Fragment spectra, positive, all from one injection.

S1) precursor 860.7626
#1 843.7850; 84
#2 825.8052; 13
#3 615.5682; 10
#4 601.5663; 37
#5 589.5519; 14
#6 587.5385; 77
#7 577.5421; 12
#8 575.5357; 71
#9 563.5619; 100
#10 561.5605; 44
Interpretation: Tentative composition C54H102NO6+. tR 69.7 min.
Peaks:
- 575.5357 C38H71O3+
- 587.5385 C39H71O3+
- 589.5519 C39H73O3+
- 615.5682 C41H75O3+

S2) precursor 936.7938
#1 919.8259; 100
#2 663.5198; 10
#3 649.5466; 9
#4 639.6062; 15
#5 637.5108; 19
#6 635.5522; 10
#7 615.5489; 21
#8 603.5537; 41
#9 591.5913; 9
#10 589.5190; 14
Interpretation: Tentative composition C60H106NO6+. tR 69.8 min.

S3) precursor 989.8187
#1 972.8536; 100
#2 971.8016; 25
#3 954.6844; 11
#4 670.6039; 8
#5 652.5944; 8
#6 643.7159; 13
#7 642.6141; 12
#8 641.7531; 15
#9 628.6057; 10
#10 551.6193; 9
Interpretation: Tentative composition C63H109N2O6+. Another ion of the same compound would help confirm this. tR 69.8 min.

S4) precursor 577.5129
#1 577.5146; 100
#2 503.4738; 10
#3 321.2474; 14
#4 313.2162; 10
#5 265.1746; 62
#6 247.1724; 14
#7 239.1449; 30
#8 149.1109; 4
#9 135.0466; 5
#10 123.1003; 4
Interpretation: The ion is C37H69O4+. This scan alone may not settle the call. tR 69.9 min.

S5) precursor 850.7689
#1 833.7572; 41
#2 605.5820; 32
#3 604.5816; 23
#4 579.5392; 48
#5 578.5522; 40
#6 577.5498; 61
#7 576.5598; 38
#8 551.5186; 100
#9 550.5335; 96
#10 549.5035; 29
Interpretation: Tentative composition C53H102NO6+. The selected precursor is its M+2 isotope peak. tR 69.9 min.

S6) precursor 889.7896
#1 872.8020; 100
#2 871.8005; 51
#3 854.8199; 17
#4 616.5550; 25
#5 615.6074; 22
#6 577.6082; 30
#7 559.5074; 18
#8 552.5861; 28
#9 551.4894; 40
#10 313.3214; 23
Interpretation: The ion is C55H105N2O6+. Another ion of the same compound would help confirm this. tR 70.0 min.

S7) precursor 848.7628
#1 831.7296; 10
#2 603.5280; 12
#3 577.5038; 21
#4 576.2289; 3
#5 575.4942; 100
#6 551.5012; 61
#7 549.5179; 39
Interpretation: The ion is C53H102NO6+. tR 70.0 min.

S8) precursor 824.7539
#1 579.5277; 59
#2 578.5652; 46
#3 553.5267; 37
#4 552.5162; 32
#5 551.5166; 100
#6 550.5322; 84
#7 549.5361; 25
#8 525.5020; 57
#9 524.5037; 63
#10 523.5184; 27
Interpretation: Tentative composition C51H100NO6+. The selected precursor is its M+2 isotope peak. tR 70.0 min.

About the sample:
Species: Mus musculus
Material: lung
Strain: C57BL/6J
Method: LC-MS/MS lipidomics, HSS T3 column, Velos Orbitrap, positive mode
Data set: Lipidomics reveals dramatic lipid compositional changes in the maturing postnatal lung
Keywords: lipidomics, metabolomics, lung, development, proteomics
Accession: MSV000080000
